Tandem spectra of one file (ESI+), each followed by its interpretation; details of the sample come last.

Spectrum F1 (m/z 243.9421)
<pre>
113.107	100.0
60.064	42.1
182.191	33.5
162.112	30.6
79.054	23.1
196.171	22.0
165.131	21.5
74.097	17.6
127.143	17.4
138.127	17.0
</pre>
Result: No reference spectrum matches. No confident formula.

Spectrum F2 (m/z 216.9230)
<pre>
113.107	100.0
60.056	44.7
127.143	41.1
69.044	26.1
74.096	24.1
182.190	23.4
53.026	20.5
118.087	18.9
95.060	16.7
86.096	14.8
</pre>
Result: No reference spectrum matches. No confident formula.

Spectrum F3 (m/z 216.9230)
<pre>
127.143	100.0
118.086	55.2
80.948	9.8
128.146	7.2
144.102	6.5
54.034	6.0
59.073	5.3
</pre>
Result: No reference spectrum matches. No confident formula.

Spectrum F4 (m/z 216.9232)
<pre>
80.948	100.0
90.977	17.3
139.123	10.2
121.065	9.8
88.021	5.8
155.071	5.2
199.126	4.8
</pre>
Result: Likely salt cluster ion: C2H2O4ClNa4+.

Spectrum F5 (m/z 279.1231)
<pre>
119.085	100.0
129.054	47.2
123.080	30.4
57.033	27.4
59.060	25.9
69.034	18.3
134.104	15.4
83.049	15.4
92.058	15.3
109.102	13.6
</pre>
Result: Tentative composition C15H19O5+.
Fragment ions: m/z 57.033 C3H5O+; m/z 69.034 C4H5O+; m/z 83.049 C5H7O+; m/z 109.102 C8H13+; m/z 119.085 C9H11+; m/z 123.080 C8H11O+; m/z 129.054 C6H9O3+

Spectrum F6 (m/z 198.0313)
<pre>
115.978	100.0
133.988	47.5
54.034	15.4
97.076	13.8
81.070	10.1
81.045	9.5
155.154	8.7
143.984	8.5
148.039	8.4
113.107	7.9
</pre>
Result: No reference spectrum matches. No confident formula. Small ions: 81.070 C6H9+, 54.034 C3H4N+.

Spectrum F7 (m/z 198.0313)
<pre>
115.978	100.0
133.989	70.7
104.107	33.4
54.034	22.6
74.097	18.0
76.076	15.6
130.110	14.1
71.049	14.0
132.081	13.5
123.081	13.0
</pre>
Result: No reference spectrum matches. No confident formula. Small ions: 71.049 C4H7O+, 54.034 C3H4N+.

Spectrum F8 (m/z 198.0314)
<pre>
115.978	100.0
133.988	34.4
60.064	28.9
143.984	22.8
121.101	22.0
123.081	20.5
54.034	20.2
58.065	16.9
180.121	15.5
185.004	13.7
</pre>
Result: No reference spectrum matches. No confident formula. Small ions: 54.034 C3H4N+.

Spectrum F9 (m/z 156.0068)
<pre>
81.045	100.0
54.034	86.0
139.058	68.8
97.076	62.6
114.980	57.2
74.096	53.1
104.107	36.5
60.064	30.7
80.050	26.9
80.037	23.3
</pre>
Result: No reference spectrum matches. No confident formula. Small ions: 81.045 C4H5N2+.

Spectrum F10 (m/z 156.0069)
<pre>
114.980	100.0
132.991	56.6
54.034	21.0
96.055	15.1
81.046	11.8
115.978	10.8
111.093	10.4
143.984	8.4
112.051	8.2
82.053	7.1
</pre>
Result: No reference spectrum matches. No confident formula.

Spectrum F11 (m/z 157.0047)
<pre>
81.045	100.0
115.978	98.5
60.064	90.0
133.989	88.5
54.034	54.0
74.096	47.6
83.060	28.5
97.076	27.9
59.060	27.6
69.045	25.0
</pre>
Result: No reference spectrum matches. No confident formula. Small ions: 81.045 C4H5N2+, 69.045 C3H5N2+, 54.034 C3H4N+.

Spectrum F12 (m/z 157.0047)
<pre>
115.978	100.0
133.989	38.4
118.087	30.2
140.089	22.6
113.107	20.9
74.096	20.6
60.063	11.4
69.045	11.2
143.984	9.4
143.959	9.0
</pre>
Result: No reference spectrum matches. No confident formula. Small ions: 69.045 C3H5N2+.

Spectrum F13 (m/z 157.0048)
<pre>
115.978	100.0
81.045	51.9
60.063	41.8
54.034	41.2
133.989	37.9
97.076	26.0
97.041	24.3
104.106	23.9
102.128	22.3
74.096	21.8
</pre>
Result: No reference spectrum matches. No confident formula. Small ions: 54.034 C3H4N+.

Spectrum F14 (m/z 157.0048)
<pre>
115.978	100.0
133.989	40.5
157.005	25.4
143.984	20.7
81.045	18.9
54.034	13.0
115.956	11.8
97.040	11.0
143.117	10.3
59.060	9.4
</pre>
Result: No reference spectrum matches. No confident formula. Small ions: 81.045 C4H5N2+, 54.034 C3H4N+.

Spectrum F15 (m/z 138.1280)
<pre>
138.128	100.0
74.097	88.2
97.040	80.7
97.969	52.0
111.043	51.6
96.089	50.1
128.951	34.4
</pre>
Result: Ion C9H16N+, likely [M+H]+ of C9H15N; structure open.
